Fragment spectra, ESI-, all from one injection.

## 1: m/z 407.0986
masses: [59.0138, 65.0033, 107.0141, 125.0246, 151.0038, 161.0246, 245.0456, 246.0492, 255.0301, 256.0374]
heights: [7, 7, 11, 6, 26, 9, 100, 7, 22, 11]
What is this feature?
Tentatively O=C(c1cccc(O)c1)c1c(O)cc(O)cc1OC1OC(CO)C(O)C(O)C1O or a related isomer (C19H20O10, [M-H]-). Collision energy 27.5.
Candidates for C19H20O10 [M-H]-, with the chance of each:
- O=C(c1cccc(O)c1)c1c(O)cc(O)cc1OC1OC(CO)C(O)C(O)C1O (0.10)
- something else (0.90)
Peaks:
- 256.0374 C14H8O5-•
- 245.0456 C13H9O5- (loss of C6H10O5)
- 161.0246 C9H5O3-
- 125.0246 C6H5O3-
- 65.0033 C4HO-
- 59.0138 C2H3O2-

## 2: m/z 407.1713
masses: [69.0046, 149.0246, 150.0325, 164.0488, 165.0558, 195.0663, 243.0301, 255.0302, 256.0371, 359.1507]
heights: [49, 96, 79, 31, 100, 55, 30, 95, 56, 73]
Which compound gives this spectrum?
Likely formula C21H28O8 ([M-H]-, ion C21H27O8-). Collision energy 27.5.
Peaks:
- 359.1507 C20H23O6- (loss of CH4O2)
- 195.0663 C10H11O4-
- 165.0558 C9H9O3-
- 164.0488 C9H8O3-•
- 150.0325 C8H6O3-•
- 149.0246 C8H5O3-

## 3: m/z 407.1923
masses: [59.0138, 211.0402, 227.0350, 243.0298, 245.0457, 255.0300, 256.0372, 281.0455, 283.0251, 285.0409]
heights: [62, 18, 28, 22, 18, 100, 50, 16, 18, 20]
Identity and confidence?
Ion formula probably C18H31O10-. Collision energy 27.5.

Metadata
Source given for the study: Schisandra chinensis
Acquired on: Q Exactive
Data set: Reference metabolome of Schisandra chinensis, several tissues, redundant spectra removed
